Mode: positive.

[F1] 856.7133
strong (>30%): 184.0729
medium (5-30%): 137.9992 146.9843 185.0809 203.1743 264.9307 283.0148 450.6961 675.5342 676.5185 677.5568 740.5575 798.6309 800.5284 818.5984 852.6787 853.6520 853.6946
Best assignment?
Best ion formula, uncertain: C50H99NO7P+. Confidence 0.58. RT 2.1 min.
Peak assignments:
- 675.5342: C38H76O7P+
- 185.0809: C9H13O4+
- 146.9843: C4H4O4P+

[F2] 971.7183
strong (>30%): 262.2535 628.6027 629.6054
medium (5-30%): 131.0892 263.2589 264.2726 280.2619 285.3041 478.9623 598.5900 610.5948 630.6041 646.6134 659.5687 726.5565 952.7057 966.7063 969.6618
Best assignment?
Likely the lipid Hex2Cer 42:3;O2 (C54H99NO13, [M+H]+). What was isolated is the M+1 isotope of that ion. Confidence 0.76. RT 2.3 min.

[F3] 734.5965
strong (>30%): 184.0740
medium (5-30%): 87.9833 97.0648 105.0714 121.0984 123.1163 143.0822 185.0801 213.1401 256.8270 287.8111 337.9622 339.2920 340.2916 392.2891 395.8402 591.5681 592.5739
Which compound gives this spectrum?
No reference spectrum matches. Formula: undetermined. Fragments with one fitting formula: 123.1163 C9H15+. RT 2.6 min.

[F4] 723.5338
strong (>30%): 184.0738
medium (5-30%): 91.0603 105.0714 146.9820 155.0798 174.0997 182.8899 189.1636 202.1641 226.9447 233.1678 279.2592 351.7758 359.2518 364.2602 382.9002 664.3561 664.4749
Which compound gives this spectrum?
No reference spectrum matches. Formula: undetermined. RT 3.1 min.

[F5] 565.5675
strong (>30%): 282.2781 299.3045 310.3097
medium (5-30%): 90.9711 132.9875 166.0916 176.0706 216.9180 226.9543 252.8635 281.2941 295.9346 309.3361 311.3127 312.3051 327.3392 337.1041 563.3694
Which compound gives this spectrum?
Best ion formula, uncertain: C36H73N2O2+. Confidence 0.58. RT 3.2 min.
Peak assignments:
- 327.3392: C20H43N2O+
- 310.3097: C20H40NO+
- 299.3045: C18H39N2O+
- 282.2781: C18H36NO+
- 281.2941: C18H37N2+
Structure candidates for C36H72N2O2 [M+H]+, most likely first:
- N-[2-(hexadecanoylamino)ethyl]octadecanamide, CCCCCCCCCCCCCCCCCC(=O)NCCNC(=O)CCCCCCCCCCCCCCC (32%)
- N-[4-(hexadecanoylamino)butyl]hexadecanamide, CCCCCCCCCCCCCCCC(=O)NCCCCNC(=O)CCCCCCCCCCCCCCC (5%)
- not listed (63%)

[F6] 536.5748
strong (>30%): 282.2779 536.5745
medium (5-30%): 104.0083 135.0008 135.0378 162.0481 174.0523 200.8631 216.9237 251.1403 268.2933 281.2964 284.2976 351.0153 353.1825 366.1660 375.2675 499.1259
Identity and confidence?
Best ion formula, uncertain: C36H74NO+. RT 3.3 min.

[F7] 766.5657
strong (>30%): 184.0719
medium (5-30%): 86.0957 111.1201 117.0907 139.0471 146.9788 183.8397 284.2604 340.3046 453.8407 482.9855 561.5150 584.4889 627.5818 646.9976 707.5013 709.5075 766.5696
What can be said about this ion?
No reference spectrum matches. Formula: undetermined. Fragments with one fitting formula: 86.0957 C5H12N+. RT 3.4 min.

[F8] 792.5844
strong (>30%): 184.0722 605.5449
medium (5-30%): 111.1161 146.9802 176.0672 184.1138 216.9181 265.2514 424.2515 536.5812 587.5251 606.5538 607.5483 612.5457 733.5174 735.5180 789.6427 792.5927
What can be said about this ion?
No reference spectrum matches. Formula: undetermined. Fragments with one fitting formula: 111.1161 C8H15+. RT 3.6 min.

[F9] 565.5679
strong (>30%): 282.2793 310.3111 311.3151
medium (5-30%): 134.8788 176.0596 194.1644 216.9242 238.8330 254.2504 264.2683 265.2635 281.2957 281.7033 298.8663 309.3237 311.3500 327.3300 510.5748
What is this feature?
Best ion formula, uncertain: C36H73N2O2+. The call may need more than this one scan. Some main peaks are unassigned, so the spectrum may be mixed. RT 3.8 min.

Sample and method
Mass spectrometer: maXis
Method: C18 reversed-phase, positive ESI, maXis qTOF
Run type: blank
Study: Cross Sectional CF Sputum Samples
Tags: cystic fibrosis, sputum
MassIVE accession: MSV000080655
